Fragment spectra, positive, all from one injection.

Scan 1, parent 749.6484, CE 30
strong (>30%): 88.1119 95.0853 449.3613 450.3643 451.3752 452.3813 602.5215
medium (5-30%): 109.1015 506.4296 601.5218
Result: The ion is C46H86NO6+. The selected precursor is its M+1 isotope peak. Confidence 0.98. It comes off at 1144 s.

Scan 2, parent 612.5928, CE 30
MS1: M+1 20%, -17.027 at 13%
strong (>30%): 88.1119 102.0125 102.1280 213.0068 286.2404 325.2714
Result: Tentative composition C38H78NO4+. It comes off at 1141 s.

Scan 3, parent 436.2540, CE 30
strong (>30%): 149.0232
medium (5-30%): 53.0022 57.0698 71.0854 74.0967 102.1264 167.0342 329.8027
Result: By mass alone: 74.0967 C4H12N+, 71.0854 C5H11+, 57.0698 C4H9+. No confident formula. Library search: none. The spectrum may be mixed. It comes off at 1144 s.

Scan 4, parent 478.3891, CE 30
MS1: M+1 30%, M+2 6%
strong (>30%): 88.1119 [C5H14N+]
Result: Tentative composition C29H52NO4+. Class: Steroids and steroid derivatives. Confidence 0.85. It comes off at 1142 s.

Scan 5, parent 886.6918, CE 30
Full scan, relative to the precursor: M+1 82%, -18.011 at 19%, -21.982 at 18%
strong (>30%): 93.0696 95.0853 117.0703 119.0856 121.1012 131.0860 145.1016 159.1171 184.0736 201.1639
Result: By mass alone: 121.1012 C9H13+, 119.0856 C9H11+, 95.0853 C7H11+, 93.0696 C7H9+. No confident formula. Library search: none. It comes off at 1144 s.

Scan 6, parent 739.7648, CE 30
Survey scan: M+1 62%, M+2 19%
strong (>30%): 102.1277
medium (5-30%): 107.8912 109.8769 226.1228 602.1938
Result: By mass alone: 102.1277 C6H16N+. Ranked ion formulas (unconfirmed): C47H99N2O3+ 0.29. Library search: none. It comes off at 1146 s.

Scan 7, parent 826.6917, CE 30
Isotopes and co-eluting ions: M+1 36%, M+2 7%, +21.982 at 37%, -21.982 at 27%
strong (>30%): 182.0812 [C9H12NO3+]
medium (5-30%): 95.0857 [C7H11+] 107.0856 [C8H11+] 109.1012 [C8H13+] 121.1014 [C9H13+] 123.1164 [C9H15+] 135.1166 [C10H15+] 149.1327 [C11H17+] 183.0850 236.1277 [C13H18NO3+]
Result: Tentative composition C52H92NO6+. This spectrum alone may not be enough to confirm it. Confidence 0.83. It comes off at 1142 s.

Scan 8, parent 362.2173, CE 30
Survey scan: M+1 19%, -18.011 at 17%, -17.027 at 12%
strong (>30%): 59.0604 74.0969 [C4H12N+] 88.1117 [C5H14N+] 99.0439 [C5H7O2+] 186.8079
Result: Tentative composition C17H32NO7+. This scan alone may not settle the call. Confidence 0.82. It comes off at 1144 s.

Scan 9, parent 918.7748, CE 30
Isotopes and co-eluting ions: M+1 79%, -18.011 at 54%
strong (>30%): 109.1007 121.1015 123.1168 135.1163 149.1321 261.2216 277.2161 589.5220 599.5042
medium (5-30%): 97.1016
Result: By mass alone: 149.1321 C11H17+, 135.1163 C10H15+, 123.1168 C9H15+, 109.1007 C8H13+. No confident formula. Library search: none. It comes off at 1144 s.

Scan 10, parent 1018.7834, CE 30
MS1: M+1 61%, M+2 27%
strong (>30%): 310.3104 [C20H40NO+] 327.2891 [C20H39O3+] 611.5031 [C40H67O4+]
medium (5-30%): 109.1008 [C8H13+] 117.0699 [C9H9+] 119.0860 [C9H11+] 123.1172 [C9H15+] 131.0859 [C10H11+] 133.1011 [C10H13+] 612.5073
Result: Ion C60H109NO9P+, likely [M+H]+ of C60H108NO9P; structure open. Confidence 0.95. It comes off at 1142 s.
Candidates for C60H108NO9P [M+H]+, with the chance of each: CCC=CCC=CCC=CCC=CCC=CCCCC(=O)OC(COC(=O)CCCCCCCCCCCCCCCC)COP(=O)(O)OCCNC(=O)CCCCCCCCCCCCCCCCC (0.27) | CCC=CCC=CCC=CCC=CCC=CCCCC(=O)OCC(COP(=O)(O)OCCNC(=O)CCCCCCCCCCCCCCCCC)OC(=O)CCCCCCCCCCCCCCCC (0.22) | not listed (0.51)

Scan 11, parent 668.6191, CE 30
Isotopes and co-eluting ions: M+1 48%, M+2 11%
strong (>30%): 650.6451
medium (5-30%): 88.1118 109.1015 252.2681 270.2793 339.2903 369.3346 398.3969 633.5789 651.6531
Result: The ion is C41H82NO5+. It comes off at 1144 s.

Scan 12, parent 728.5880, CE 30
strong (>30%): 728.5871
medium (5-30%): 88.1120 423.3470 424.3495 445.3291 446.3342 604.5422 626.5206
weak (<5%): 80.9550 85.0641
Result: The ion is C44H80NaO6+. The selected precursor is its M+1 isotope peak. The spectrum may be mixed. It comes off at 1144 s.

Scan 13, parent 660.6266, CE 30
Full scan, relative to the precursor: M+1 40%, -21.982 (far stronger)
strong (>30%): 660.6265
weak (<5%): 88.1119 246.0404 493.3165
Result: The ion is C41H83NNaO3+. This ion alone may not settle the call. It comes off at 1146 s.

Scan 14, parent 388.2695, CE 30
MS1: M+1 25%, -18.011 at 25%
strong (>30%): 88.1119 [C5H14N+]
medium (5-30%): 59.0602 74.0967 [C4H12N+] 120.9780 132.9266 296.0797
Result: Tentative composition C20H38NO6+. This scan alone may not settle the call. Confidence 0.79. It comes off at 1141 s.

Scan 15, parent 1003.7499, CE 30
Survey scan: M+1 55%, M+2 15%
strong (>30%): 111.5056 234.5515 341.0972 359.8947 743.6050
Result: Tentative composition C65H99N2O6+. This ion alone may not settle the call. Much of the strong signal is not assigned to this ion. It comes off at 1142 s.

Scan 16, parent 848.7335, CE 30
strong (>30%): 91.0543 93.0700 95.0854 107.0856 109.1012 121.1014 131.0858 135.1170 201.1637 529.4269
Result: By mass alone: 135.1170 C10H15+, 109.1012 C8H13+, 107.0856 C8H11+, 95.0854 C7H11+, 93.0700 C7H9+, 91.0543 C7H7+. No confident formula. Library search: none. The spectrum may be mixed. It comes off at 1141 s.

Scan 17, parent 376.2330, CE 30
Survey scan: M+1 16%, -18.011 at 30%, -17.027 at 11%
strong (>30%): 88.1120 [C5H14N+]
medium (5-30%): 59.0604 145.5336 164.4483 210.4599
Result: Tentative composition C18H34NO7+. This scan alone may not settle the call. Confidence 0.85. It comes off at 1145 s.

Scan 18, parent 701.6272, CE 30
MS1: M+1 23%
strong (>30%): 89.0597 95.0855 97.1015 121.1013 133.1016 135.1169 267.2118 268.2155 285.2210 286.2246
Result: Tentative composition C45H82NO4+. It comes off at 1142 s.

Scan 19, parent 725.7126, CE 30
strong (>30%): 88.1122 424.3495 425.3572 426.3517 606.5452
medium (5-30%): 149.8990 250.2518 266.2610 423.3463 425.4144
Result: Tentative composition C45H93N2O4+. This scan alone may not settle the call. Much of the strong signal is not assigned to this ion. The spectrum may be mixed. It comes off at 1141 s.

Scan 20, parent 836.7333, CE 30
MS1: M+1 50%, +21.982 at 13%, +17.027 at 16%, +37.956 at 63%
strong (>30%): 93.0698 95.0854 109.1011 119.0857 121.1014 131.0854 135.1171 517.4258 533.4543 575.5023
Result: By mass alone: 131.0854 C10H11+, 121.1014 C9H13+, 119.0857 C9H11+, 109.1011 C8H13+, 95.0854 C7H11+, 93.0698 C7H9+. No confident formula. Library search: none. It comes off at 1144 s.

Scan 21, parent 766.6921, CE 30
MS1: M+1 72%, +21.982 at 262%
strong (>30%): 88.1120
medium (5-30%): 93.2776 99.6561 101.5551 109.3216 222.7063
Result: Tentative composition C47H92NO6+. This scan alone may not settle the call. Confidence 0.87. It comes off at 1141 s.

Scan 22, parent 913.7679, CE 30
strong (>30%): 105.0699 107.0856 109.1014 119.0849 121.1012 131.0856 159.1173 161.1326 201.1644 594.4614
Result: Tentative composition C57H102NO7+. The selected precursor is its M+1 isotope peak. Confidence 0.69. The spectrum may be mixed. It comes off at 1142 s.

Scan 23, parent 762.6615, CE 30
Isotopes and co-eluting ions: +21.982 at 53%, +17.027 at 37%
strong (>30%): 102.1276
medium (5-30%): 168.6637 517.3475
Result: Tentative composition C47H88NO6+. This scan alone may not settle the call. Confidence 0.72. It comes off at 1145 s.

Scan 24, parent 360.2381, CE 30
strong (>30%): 88.1121 [C5H14N+]
medium (5-30%): 66.7126 93.8936 121.1686 358.4778
Result: Tentative composition C18H34NO6+. This scan alone may not settle the call. Confidence 0.84. The spectrum may be mixed. It comes off at 1144 s.

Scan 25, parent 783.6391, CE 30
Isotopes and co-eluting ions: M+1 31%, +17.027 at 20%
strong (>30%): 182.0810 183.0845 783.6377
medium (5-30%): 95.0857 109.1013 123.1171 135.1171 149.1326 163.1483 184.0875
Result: By mass alone: 163.1483 C12H19+, 149.1326 C11H17+, 109.1013 C8H13+, 95.0857 C7H11+. No confident formula. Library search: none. It comes off at 1144 s.

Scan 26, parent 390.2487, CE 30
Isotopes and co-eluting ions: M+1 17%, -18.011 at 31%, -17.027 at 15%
strong (>30%): 149.0232 [C8H5O3+]
medium (5-30%): 71.0855 [C5H11+] 74.0964 [C4H12N+] 88.1120 [C5H14N+] 102.1273 [C6H16N+] 167.0337 [C8H7O4+]
weak (<5%): 248.0621 275.0021
Result: Tentative composition C19H36NO7+. This ion alone may not settle the call. Confidence 0.66. It comes off at 1141 s.

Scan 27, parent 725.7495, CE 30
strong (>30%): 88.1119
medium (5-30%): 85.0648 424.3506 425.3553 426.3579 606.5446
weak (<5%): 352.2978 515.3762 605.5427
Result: By mass alone: 88.1119 C5H14N+, 85.0648 C5H9O+. Ranked ion formulas (unconfirmed): C46H97N2O3+ 0.22. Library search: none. The spectrum may be mixed. It comes off at 1145 s.

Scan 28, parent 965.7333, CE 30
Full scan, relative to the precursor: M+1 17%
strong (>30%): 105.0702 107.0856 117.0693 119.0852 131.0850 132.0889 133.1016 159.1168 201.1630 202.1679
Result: By mass alone: 159.1168 C12H15+, 131.0850 C10H11+, 119.0852 C9H11+, 117.0693 C9H9+, 107.0856 C8H11+. No confident formula. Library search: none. It comes off at 1141 s.

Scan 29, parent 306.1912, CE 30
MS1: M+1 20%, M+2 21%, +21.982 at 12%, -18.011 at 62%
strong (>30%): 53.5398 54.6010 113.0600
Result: Tentative composition C14H28NO6+. This scan alone may not settle the call. Much of the strong signal is not assigned to this ion. It comes off at 1141 s.

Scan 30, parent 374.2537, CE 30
strong (>30%): 74.0962 [C4H12N+] 88.1118 [C5H14N+]
medium (5-30%): 102.1273 [C6H16N+] 113.4312 149.4069 174.5948
Result: Tentative composition C19H36NO6+. Confidence 0.57. The spectrum may be mixed. It comes off at 1146 s.

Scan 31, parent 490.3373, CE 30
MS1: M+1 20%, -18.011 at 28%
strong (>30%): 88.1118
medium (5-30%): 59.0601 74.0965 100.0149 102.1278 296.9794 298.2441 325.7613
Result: Ranked ion formulas (unconfirmed): C25H48NO8+ 0.56. Assuming C25H48NO8+: fragments: 102.1278 C6H16N+, 88.1118 C5H14N+, 74.0965 C4H12N+. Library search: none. It comes off at 1146 s.

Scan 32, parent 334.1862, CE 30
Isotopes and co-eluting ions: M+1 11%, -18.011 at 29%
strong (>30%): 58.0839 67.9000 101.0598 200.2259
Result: The ion is C15H28NO7+. This scan alone may not settle the call. Much of the strong signal is not assigned to this ion. It comes off at 1146 s.

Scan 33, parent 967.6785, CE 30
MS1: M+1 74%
strong (>30%): 665.4536 967.6769 [precursor]
medium (5-30%): 325.2138 [C20H30NaO2+]
weak (<5%): 105.0695 [C8H9+] 117.0691 [C9H9+] 131.0854 [C10H11+] 133.1013 [C10H13+] 145.1011 [C11H13+] 643.4734 666.4452
Result: Tentative composition C63H92NaO6+. It comes off at 1141 s.

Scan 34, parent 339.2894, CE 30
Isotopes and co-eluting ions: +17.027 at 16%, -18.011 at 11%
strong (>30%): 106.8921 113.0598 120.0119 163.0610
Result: The ion is C21H39O3+. Possibly formed in the source. Much of the strong signal is not assigned to this ion. It comes off at 1145 s.

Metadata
Organism or sample type: Caenorhabditis elegans
Mass spectrometer: Thermo Orbitrap ID-X Tribrid
Time: day 1 adult
Method: positive mode lipidomics, C18
Material: whole worms (day 1 adults)
Genotype: wild type
Medium: NGM plates with OP50, 51 mM NaCl
This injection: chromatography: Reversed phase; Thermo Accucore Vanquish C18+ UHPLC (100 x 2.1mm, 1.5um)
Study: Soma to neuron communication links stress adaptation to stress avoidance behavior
